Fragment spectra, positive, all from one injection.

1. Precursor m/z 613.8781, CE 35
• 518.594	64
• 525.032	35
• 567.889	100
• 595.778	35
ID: Likely inorganic or metal-containing ion. (p = 0.65) The spectrum may be mixed. RT 7.3 min.

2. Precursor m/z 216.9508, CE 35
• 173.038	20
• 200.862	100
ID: Likely inorganic or metal-containing ion. (p = 0.65) The spectrum may be mixed. RT 9.5 min.

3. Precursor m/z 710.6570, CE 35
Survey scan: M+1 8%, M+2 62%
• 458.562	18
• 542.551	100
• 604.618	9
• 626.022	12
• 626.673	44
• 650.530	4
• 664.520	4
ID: Candidate ion formulas, none certain: C44H89NO3P+, score 0.11. RT 11.2 min.

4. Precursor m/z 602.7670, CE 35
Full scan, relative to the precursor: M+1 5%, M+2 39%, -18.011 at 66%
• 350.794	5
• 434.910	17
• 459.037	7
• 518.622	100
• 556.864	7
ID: Likely inorganic or metal-containing ion. (p = 0.65). RT 11.7 min.

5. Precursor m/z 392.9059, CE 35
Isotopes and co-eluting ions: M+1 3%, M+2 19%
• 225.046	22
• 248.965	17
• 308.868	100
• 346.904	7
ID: Likely inorganic or metal-containing ion. (p = 0.65). RT 11.7 min.

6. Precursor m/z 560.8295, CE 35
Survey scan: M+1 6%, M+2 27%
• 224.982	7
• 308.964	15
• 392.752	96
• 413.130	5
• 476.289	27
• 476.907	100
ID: Likely inorganic or metal-containing ion. (p = 0.65). RT 11.7 min.

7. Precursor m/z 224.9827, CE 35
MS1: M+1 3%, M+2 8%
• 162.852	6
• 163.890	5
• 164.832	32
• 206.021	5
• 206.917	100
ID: Likely inorganic or metal-containing ion. (p = 0.65). RT 11.8 min.

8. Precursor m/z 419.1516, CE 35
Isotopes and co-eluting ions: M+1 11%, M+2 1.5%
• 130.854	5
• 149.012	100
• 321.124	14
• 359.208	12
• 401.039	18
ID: Candidate ion formulas, none certain: C21H25FN2O4P+, score 0.81. Top candidate: [M+H]+ of C21H24FN2O4P. RT 12.0 min.

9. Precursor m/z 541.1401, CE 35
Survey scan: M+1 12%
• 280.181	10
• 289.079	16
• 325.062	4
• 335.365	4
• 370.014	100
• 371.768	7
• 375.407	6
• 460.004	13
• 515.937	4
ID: Candidate ion formulas, none certain: C17H31N2NaO14P+, score 0.59; C24H30ClN2O8S+, score 0.11. Top candidate: [M+Na]+ of C17H31N2O14P. RT 13.6 min.

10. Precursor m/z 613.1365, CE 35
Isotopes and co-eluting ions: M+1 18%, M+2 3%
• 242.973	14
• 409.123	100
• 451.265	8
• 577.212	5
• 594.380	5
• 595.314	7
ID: Candidate ion formulas, none certain: C20H30N4O16P+, score 0.11. RT 14.2 min.

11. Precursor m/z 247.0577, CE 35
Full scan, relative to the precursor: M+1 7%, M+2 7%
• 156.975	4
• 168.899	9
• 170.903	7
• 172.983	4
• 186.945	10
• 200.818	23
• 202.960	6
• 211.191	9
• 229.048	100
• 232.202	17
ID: Neutral losses: H2O to 229.048. Candidate ion formulas, none certain: C6H16O8P+, score 0.30. RT 17.6 min.

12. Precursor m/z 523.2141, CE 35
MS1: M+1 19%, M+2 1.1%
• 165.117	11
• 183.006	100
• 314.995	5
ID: No confident match or formula. RT 19.4 min.

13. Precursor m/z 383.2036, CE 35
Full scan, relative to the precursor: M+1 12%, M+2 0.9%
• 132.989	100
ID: Candidate ion formulas, none certain: C18H32NaO7+, score 0.20. RT 23.5 min.

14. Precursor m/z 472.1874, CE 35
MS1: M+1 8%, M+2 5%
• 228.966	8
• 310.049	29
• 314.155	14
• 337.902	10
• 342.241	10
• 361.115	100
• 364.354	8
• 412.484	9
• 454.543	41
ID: Likely multiply charged ion. Another ion of the same compound would help confirm this. (p = 0.90). RT 26.6 min.

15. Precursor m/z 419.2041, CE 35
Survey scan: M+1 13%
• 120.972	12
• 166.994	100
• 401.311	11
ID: Candidate ion formulas, none certain: C24H30ClF2N2+, score 0.82. Top candidate: [M+H]+ of C24H29ClF2N2. RT 27.3 min.

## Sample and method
Listed for the study as a whole: Petroselinum crispum, blank sample
Instrument: LTQ-FT (Thermo Fisher Scientific)
Run details: organism: Petroselinum crispum; tissue: shoot; treatment: cultivation shelf grown, 15N labeled
Dataset: LC-MS analysis of parsley
Repository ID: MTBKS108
